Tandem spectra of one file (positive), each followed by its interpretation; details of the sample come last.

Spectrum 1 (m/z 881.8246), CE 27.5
Strong, >20%: m/z 67.0546 [C5H7+], 71.0858 [C5H11+], 81.0702 [C6H9+], 83.0857 [C6H11+], 91.9516, 95.0857 [C7H11+], 97.1018 [C7H13+], 109.1017 [C8H13+], 123.1171 [C9H15+], 577.5144 [C32H69N2O6+], 578.5165, 579.5270, 580.5351 [C36H70NO4+], 581.5364, 582.5430 [C36H72NO4+], 607.5621, 608.5632 [C38H74NO4+], 695.6174 [C43H83O6+]
What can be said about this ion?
Tentative composition C54H109N2O6+. This ion alone may not settle the call. Estimated probability 0.77. Eluted at 1293 s.

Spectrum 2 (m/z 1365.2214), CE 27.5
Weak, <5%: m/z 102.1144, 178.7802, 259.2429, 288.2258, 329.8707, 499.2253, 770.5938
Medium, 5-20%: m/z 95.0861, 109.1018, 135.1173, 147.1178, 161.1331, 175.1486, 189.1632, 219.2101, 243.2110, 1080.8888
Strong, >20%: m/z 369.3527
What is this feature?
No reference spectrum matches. Formula: undetermined. By mass alone: 161.1331 C12H17+, 147.1178 C11H15+, 135.1173 C10H15+, 109.1018 C8H13+, 95.0861 C7H11+. Eluted at 1290 s.

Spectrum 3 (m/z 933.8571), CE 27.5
Strong, >20%: m/z 67.0546 [C5H7+], 69.0704 [C5H9+], 71.0858 [C5H11+], 81.0702 [C6H9+], 83.0856 [C6H11+], 91.9500, 95.0859 [C7H11+], 97.1012 [C7H13+], 109.1018 [C8H13+], 111.1169 [C8H15+], 135.1178 [C10H15+], 603.5281 [C34H71N2O6+], 604.5358 [C38H70NO4+], 605.5399, 606.5428 [C38H72NO4+], 632.5699, 633.5739, 634.5788 [C40H76NO4+]
Best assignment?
The ion is C58H113N2O6+. This ion alone may not settle the call. Estimated probability 0.92. Eluted at 1290 s.

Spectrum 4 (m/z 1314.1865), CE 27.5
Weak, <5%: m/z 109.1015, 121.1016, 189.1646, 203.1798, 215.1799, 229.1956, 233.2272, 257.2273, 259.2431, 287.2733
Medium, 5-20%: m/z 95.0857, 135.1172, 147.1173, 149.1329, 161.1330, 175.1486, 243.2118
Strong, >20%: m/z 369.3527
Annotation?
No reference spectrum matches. Formula: undetermined. By mass alone: 161.1330 C12H17+, 149.1329 C11H17+, 147.1173 C11H15+, 135.1172 C10H15+, 95.0857 C7H11+. Eluted at 1290 s.

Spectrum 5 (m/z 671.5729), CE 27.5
Weak, <5%: m/z 76.0722, 81.0701, 95.0863, 109.1017 [C8H13+], 111.1172, 121.1019, 135.1167, 149.1327, 175.1495, 341.1759, 532.5909, 591.4310
Medium, 5-20%: m/z 91.9527, 147.1170 [C11H15+], 161.1330 [C12H17+], 369.3517
Strong, >20%: m/z 303.2303 [C18H32NaO2+], 671.5753 [C45H76NaO2+ precursor]
Identity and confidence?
A weak lead: CE 18:2, C45H76O2, [M+Na]+. Estimated probability 0.57. Eluted at 1292 s.

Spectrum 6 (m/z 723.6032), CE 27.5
Medium, 5-20%: m/z 355.2604 [C22H36NaO2+], 495.2647, 551.3306
Strong, >20%: m/z 327.2307, 723.6068 [C49H80NaO2+ precursor]
What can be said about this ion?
[M+Na]+ of C49H80O2; probably SE 29:1/20:4, CCC=CCC=CCC=CCC=CCCCCCCC(=O)OC1CCC2(C)C(=CCC3C2CCC2(C)C(C(C)CCC(CC)C(C)C)CCC32)C1 or a near isomer. Likely class: Steroids and steroid derivatives. This ion alone may not settle the call. Estimated probability 0.72. Eluted at 1292 s.

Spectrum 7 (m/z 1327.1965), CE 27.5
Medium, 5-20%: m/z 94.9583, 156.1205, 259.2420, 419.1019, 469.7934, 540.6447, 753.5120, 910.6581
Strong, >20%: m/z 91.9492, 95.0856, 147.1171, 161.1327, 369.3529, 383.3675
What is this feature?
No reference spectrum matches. Formula: undetermined. By mass alone: 161.1327 C12H17+, 147.1171 C11H15+, 95.0856 C7H11+. Eluted at 1290 s.

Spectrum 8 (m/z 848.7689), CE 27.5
Medium, 5-20%: m/z 69.0702 [C5H9+], 109.1012 [C8H13+], 194.0955 [C14H12N+]
Strong, >20%: m/z 71.0860 [C5H11+], 81.0701 [C6H9+], 83.0858 [C6H11+], 85.1015 [C6H13+], 91.9510, 95.0858 [C7H11+], 123.1172 [C9H15+], 126.1481, 337.0777, 475.8170, 527.4388, 549.4875 [C35H65O4+], 575.5059 [C37H67O4+], 577.5236 [C37H69O4+], 603.5429
Annotation?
The ion is C53H102NO6+. Likely class: Glycerolipids. Estimated probability 1.00. Eluted at 1288 s.

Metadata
Instrument: Thermo Q Exactive Orbitrap
Sample metadata: run type: pooled QC; chromatography: Reversed phase; Thermo Acclaim C30 (150 x 2.1mm,3um); material: Blood (plasma)
Data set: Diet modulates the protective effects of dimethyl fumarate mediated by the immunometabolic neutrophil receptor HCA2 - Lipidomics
